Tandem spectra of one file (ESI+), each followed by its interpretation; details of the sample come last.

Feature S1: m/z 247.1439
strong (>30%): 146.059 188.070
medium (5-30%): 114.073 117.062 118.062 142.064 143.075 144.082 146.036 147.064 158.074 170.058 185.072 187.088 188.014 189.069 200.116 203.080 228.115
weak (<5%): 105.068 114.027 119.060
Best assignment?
Tentative composition C14H19N2O2+. This ion alone may not settle the call. Eluted at 1.5 min.
Peaks: 203.080 = C11H11N2O2+ (C3H8 lost); 188.070 = C11H10NO2+ (C3H9N lost); 185.072 = C11H9N2O+ (C3H10O lost); 146.059 = C9H8NO+ (C5H11NO lost); 144.082 = C10H10N+ (C4H9NO2 lost); 142.064 = C10H8N+ (C4H11NO2 lost); 119.060 = C7H7N2+ (C7H12O2 lost)

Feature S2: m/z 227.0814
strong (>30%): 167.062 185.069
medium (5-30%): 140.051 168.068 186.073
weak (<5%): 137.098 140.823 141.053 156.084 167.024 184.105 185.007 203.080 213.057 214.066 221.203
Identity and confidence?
The ion is C13H11N2O2+. A better scan would help confirm this. Much of the strong signal is not assigned to this ion. Eluted at 3.4 min.

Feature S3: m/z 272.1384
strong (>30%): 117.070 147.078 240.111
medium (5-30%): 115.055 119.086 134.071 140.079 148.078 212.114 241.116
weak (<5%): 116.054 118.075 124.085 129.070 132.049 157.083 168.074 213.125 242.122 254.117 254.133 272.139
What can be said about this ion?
Ion C15H18N3O2+, likely [M+H]+ of C15H17N3O2; structure open. Eluted at 3.2 min.
Peaks: 272.139 = C15H18N3O2+ precursor; 240.111 = C14H14N3O+ (CH4O lost); 134.071 = C7H8N3+ (C8H10O2 lost); 129.070 = C10H9+ (C5H9N3O2 lost); 119.086 = C9H11+ (C6H7N3O2 lost); 117.070 = C9H9+ (C6H9N3O2 lost); 115.055 = C9H7+ (C6H11N3O2 lost)

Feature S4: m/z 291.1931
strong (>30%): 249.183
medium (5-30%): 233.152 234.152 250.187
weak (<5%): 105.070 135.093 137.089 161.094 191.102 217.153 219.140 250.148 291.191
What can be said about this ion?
The ion is C18H27O3+. A better scan would help confirm this. Eluted at 5.8 min.
Peaks: 249.183 = C16H25O2+ (C2H2O lost); 233.152 = C15H21O2+ (C3H6O lost)

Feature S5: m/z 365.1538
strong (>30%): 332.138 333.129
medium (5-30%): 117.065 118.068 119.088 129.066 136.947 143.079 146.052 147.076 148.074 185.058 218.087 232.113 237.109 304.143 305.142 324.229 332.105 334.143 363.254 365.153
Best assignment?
Losses from the precursor: CH4O to 333.129. Low-mass fragments fit 117.065 C4H9N2O2+. Eluted at 4.0 min.

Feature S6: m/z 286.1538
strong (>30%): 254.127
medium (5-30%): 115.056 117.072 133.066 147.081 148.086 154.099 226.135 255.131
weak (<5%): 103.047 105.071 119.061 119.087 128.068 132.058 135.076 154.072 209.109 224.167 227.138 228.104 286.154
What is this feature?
Tentative composition C16H20N3O2+. A better scan would help confirm this. Eluted at 3.4 min.
Peaks: 286.154 = C16H20N3O2+ precursor; 254.127 = C15H16N3O+ (CH4O lost); 226.135 = C14H16N3+ (C2H4O2 lost); 147.081 = C10H11O+ (C6H9N3O lost); 133.066 = C9H9O+ (C7H11N3O lost); 119.087 = C9H11+ (C7H9N3O2 lost); 115.056 = C9H7+ (C7H13N3O2 lost)

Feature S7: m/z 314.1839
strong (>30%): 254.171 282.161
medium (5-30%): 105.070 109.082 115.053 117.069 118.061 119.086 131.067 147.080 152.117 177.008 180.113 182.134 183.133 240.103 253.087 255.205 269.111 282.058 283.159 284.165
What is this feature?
Low-mass fragments fit 119.086 C9H11+, 105.070 C8H9+. Eluted at 4.1 min.

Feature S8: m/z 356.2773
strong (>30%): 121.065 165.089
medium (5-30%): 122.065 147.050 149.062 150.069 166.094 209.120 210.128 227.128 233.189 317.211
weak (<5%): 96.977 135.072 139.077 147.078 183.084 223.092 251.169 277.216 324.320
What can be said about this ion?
Candidate ion formulas, none certain: C20H38NO4+ (41% of fragment height). If C20H38NO4+: main product ions: 277.216 C18H29O2+, 227.128 C12H19O4+, 165.089 C10H13O2+, 139.077 C8H11O2+, 121.065 C8H9O+. Eluted at 6.1 min.

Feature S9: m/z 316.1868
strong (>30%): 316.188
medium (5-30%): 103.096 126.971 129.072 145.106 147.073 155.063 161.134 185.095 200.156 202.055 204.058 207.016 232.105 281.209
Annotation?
The ion is C17H27NNaO3+. This ion alone may not settle the call. Eluted at 4.5 min.

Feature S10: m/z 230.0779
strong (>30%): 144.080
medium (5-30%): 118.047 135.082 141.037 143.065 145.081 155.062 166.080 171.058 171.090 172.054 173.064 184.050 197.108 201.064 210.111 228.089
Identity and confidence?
[M+Na]+ of C11H13NO3, probably N-acetylphenylalanine, CC(=O)NC(Cc1ccccc1)C(=O)O. Likely class: Carboxylic acids and derivatives. This ion alone may not settle the call. Eluted at 2.9 min.
Peaks: 144.080 = C10H10N+ (CH3NaO3 lost)

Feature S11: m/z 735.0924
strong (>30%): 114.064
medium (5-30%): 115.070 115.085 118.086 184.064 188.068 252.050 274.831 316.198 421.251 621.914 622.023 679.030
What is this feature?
Low-mass fragments fit 118.086 C5H12NO2+, 115.085 C5H11N2O+. Eluted at 0.8 min.

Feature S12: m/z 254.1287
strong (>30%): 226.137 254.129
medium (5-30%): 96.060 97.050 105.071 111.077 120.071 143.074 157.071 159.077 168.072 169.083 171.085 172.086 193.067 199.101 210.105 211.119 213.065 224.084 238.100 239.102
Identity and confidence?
Tentative composition C15H16N3O+. Eluted at 3.6 min.

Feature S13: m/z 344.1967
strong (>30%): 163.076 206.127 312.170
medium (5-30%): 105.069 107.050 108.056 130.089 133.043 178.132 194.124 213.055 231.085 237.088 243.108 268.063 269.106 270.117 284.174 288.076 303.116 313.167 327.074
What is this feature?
Losses from the precursor: CH4O to 312.170. Candidate ion formulas, none certain: C19H26N3O3+ (59% of fragment height). Eluted at 3.9 min.

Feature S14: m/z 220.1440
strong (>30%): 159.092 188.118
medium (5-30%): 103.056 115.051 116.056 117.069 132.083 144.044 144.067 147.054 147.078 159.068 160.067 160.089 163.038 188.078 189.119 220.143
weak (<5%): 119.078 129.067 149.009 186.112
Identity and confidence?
Losses from the precursor: CH4O to 188.118. Candidate ion formulas, none certain: C12H18N3O+ (63% of fragment height). The first would be C12H17N3O as [M+H]+. If C12H18N3O+: assigned ions: 188.118 C11H14N3+, 159.092 C10H11N2+, 147.054 C8H7N2O+, 117.069 C9H9+, 103.056 C8H7+. Eluted at 2.9 min.

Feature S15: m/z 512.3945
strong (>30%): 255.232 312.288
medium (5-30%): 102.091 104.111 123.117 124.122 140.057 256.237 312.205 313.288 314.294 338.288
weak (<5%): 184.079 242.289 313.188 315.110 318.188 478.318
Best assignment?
Ion C29H54NO6+, likely [M+H]+ of C29H53NO6; structure open. Eluted at 5.9 min.
Candidates for C29H53NO6 [M+H]+, with the chance of each: CCCCCCCCCCCCCC(=O)OCCN1C(C)(C)CC(OC(=O)CCC(=O)O)CC1(C)C (in silico) 17%; something else 83%
Peaks: 318.188 = C15H28NO6+ (C14H26 lost); 312.288 = C19H38NO2+; 255.232 = C16H31O2+; 140.057 = C3H10NO5+; 123.117 = C9H15+; 102.091 = C5H12NO+

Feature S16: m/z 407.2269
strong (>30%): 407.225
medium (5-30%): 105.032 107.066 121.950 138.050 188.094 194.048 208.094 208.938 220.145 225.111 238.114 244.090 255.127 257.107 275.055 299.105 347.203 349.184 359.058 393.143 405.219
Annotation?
The ion is C19H35O9+. A better scan would help confirm this. Eluted at 3.0 min.

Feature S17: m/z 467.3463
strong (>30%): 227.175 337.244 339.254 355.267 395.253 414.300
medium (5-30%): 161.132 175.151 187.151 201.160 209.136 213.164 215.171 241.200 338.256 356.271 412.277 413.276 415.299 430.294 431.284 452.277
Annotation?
Tentative composition C26H47N2O5+. Likely class: Steroids and steroid derivatives. Eluted at 5.1 min.
Candidates for C26H43NO5 [M+NH4]+, with the chance of each: glycodeoxycholic acid, CC(CCC(=O)NCC(=O)O)C1CCC2C3CCC4CC(O)CCC4(C)C3CC(O)C12C 30%; Glycohyodeoxycholic acid, CC(CCC(=O)NCC(=O)O)C1CCC2C3CC(O)C4CC(O)CCC4(C)C3CCC12C 4%; something else 66%
Peaks: 415.299 = C25H39N2O3+ (CH8O2 lost); 414.300 = C26H40NO3+ (2 H2O + NH3 lost); 395.253 = C21H35N2O5+ (C5H12 lost); 339.254 = C20H35O4+ (C6H12N2O lost); 227.175 = C12H23N2O2+; 213.164 = C16H21+; 201.160 = C10H21N2O2+; 161.132 = C12H17+

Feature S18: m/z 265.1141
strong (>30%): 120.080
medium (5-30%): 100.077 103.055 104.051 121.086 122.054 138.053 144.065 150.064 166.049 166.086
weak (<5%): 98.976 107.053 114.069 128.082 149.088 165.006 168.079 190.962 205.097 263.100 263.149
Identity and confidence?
Low-mass fragments fit 144.065 C6H10NO3+, 100.077 C5H10NO+. Eluted at 0.6 min.

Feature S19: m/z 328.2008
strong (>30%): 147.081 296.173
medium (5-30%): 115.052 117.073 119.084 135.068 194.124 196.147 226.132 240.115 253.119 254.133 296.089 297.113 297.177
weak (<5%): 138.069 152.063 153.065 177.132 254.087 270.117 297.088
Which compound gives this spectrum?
Losses from the precursor: CH4O to 296.173. Candidate ion formulas, none certain: C19H26N3O2+ (56% of fragment height). The first would be C19H25N3O2 as [M+H]+. If C19H26N3O2+: fragments: 296.173 C18H22N3O+, 226.132 C14H16N3+, 153.065 C7H9N2O2+, 147.081 C10H11O+, 119.084 C9H11+, 115.052 C4H7N2O2+. Eluted at 4.4 min.

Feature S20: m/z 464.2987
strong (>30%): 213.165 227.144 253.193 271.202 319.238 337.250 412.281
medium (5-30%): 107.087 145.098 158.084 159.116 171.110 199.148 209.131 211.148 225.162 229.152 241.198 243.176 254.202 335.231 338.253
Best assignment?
Tentative composition C26H42NO6+. Likely class: Steroids and steroid derivatives. Eluted at 4.5 min.
Peaks: 337.250 = C24H33O+ (C2H9NO5 lost); 253.193 = C19H25+; 243.176 = C17H23O+; 227.144 = C16H19O+; 225.162 = C17H21+; 213.165 = C16H21+; 211.148 = C16H19+; 209.131 = C16H17+; 199.148 = C15H19+; 159.116 = C12H15+

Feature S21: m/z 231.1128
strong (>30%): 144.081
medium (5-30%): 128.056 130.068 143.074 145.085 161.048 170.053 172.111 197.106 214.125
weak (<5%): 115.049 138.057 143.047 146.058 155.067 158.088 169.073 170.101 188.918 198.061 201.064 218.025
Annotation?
Ion C13H15N2O2+, likely [M+H]+ of C13H14N2O2; structure open. Likely class: Indoles and derivatives. Eluted at 2.9 min.
Peaks: 172.111 = C12H14N+ (CHNO2 lost); 144.081 = C10H10N+ (C3H5NO2 lost)

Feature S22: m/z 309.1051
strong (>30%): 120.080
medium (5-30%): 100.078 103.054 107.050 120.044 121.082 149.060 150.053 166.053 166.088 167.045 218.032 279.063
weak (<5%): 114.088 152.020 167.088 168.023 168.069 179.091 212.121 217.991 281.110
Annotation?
Low-mass fragments fit 107.050 C7H7O+, 103.054 C8H7+. Eluted at 0.6 min.

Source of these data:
Source given for the study: animalia
Instrument: maXis
Preparation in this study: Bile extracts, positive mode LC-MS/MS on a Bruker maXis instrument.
Method: positive mode LC-MS/MS, maXis
Material: bile
Project: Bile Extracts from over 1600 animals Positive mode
Tags: Bile Acids, Animals, Bile Salts
